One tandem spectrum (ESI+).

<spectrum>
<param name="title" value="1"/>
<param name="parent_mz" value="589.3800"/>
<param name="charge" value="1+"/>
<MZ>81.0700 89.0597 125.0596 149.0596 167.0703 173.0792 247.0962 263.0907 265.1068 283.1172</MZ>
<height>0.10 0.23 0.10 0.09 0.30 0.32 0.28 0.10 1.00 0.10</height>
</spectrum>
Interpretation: Tentative formulas, best first: C28H53N4O9+ 0.20. Low-mass fragments fit 89.0597 C4H9O2+, 81.0700 C6H9+. Elutes at 786 s.

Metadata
Mass spectrometer: Q-Exactive plus
Preparation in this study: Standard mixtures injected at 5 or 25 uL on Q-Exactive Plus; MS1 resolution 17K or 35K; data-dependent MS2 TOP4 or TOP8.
Run details: method: MS1 resolution 17K, TOP8; material: NIH standard mixture; dose: concentration level 2; run type: standard
Dataset: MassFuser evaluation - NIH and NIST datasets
